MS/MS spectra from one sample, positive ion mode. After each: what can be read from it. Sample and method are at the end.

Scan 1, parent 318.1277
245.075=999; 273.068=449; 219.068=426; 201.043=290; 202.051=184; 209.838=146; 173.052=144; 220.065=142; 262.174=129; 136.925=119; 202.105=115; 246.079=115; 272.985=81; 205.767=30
Mass differences fit C2H7N to 273.068. Tentative formulas, best first: C16H17FN3O3+ (score 0.54, explains 75%). Top candidate: [M+H]+ of C16H16FN3O3. If C16H17FN3O3+: peaks explained: 273.068 C14H10FN2O3+, 245.075 C13H10FN2O2+, 202.105 C13H13FN+, 202.051 C11H8NO3+, 173.052 C10H6FN2+. It comes off at 192 s.

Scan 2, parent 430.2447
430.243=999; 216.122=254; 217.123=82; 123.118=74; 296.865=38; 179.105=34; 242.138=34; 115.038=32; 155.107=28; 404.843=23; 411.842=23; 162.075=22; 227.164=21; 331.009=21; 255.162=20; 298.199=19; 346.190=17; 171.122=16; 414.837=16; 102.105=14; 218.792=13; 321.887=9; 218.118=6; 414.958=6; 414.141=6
Tentative formulas, best first: C21H36NO8+ (score 0.32, explains 67%). It comes off at 174 s.

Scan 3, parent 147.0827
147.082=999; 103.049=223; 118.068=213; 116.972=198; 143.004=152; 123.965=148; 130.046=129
Tentative composition C10H11O+. Another ion of the same compound would help confirm this. Some main peaks are unassigned, so the spectrum may be mixed. It comes off at 232 s.

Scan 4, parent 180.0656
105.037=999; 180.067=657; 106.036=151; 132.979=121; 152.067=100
Composition C9H10NO3+; not identified further. A better scan would help confirm this. Some main peaks are unassigned, so the spectrum may be mixed. It comes off at 109 s.

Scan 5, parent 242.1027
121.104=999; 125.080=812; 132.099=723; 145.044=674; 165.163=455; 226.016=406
Composition C9H17NNaO5+; not identified further. Another ion of the same compound would help confirm this. It comes off at 51 s.

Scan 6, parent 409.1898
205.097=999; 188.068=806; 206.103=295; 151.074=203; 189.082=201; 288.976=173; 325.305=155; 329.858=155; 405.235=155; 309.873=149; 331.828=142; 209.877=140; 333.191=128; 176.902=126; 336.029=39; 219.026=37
Tentatively Tryptophan, NC(Cc1c[nH]c2ccccc12)C(=O)O (C11H12N2O2, [2M+H]+). Another ion of the same compound would help confirm this. Confidence 0.64. It comes off at 71 s.
Peak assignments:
188.068: C6H10N3O4+
205.097: C11H13N2O2+

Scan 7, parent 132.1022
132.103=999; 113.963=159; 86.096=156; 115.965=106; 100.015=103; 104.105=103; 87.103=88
Ion C6H14NO2+, likely [M+H]+ of C6H13NO2; structure open. It comes off at 200 s.

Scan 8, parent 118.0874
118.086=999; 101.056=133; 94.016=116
Composition C5H12NO2+; not identified further. It comes off at 202 s.

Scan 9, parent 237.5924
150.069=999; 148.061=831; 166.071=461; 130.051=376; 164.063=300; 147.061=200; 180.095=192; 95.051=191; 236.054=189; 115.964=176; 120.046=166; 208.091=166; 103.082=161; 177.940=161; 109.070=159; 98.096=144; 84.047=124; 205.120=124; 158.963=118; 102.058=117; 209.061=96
Unknown. It comes off at 128 s.

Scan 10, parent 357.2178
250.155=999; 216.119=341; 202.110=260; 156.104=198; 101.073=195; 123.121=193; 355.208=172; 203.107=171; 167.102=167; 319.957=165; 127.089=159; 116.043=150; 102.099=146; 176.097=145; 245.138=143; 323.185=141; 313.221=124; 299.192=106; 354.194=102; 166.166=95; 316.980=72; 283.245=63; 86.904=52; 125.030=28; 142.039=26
Unassigned. It comes off at 176 s.

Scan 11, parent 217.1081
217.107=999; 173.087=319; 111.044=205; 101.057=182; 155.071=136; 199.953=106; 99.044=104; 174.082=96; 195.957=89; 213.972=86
Tentative composition C9H14N4NaO+. It comes off at 135 s.

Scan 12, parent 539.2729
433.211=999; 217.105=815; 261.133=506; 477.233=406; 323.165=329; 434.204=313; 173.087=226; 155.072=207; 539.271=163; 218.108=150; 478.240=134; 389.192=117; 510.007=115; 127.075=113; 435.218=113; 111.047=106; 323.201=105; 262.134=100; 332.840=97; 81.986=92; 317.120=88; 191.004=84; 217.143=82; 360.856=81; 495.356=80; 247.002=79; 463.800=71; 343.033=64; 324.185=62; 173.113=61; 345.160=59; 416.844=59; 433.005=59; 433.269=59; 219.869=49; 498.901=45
Ion C24H43O13+, likely [M+H]+ of C24H42O13; structure open. A better scan would help confirm this. Confidence 0.90. It comes off at 215 s.
Candidates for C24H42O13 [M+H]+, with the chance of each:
O=C(CCCCC(=O)OCCOCCOC(=O)CCCCC(=O)OCCOCCO)OCCOCCO (in silico), p=0.11
other, p=0.89
Peak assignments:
127.075: C7H11O2+
155.072: C8H11O3+
191.004: C2H7O10+
217.143: C11H21O4+
261.133: C12H21O6+
433.211: C20H33O10+ (loss of C4H10O3)
477.233: C22H37O11+ (loss of C2H6O2)
539.271: C24H43O13+ precursor

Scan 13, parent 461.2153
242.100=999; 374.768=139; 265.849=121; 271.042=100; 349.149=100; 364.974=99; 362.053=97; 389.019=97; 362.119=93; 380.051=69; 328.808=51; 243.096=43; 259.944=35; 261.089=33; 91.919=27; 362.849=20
Likely pantothenic acid, CC(C)(CO)C(O)C(=O)NCCC(=O)O (C9H17NO5, [2M+Na]+). Another ion of the same compound would help confirm this. Confidence 0.87. It comes off at 50 s.
Peak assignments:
242.100: C9H17NNaO5+

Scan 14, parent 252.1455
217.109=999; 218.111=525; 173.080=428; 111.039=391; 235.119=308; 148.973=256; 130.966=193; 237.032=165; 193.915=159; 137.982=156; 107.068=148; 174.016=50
Composition C10H22NO6+; not identified further. Another ion of the same compound would help confirm this. It comes off at 136 s.

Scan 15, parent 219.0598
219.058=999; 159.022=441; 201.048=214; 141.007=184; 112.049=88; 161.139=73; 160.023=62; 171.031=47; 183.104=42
Tentative composition C11H8FN2O2+. A better scan would help confirm this. It comes off at 207 s.

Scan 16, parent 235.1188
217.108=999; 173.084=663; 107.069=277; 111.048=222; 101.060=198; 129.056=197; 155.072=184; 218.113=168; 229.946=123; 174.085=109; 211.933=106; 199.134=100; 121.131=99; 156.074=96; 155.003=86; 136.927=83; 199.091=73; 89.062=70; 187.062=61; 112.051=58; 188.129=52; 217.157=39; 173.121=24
Ion C10H19O6+, likely [M+H]+ of C10H18O6; structure open. A better scan would help confirm this. Confidence 0.93. It comes off at 135 s.
Candidates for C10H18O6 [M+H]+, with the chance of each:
6-[2-(2-hydroxyethoxy)ethoxy]-6-oxohexanoic acid, O=C(O)CCCCC(=O)OCCOCCO, p=0.47
bis(2-hydroxyethyl) hexanedioate, O=C(CCCCC(=O)OCCO)OCCO, p=0.16
other, p=0.37
Peak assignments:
89.062: C4H9O2+ (loss of C6H10O4)
101.060: C5H9O2+ (loss of C5H10O4)
107.069: C4H11O3+ (loss of C6H8O3)
129.056: C6H9O3+ (loss of C4H10O3)
155.072: C8H11O3+ (loss of C2H8O3)
187.062: C8H11O5+ (loss of C2H8O)
217.108: C10H17O5+ (loss of H2O)

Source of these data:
Sample origin: Homo sapiens
Instrument: maXis
Study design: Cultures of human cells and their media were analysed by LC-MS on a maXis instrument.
Preparation in this study: Extraction followed a lab SOP for saliva extraction; LC-MS/MS on a maXis instrument.
Material: cell culture
Method: maXis
Data set: Human cell cultures
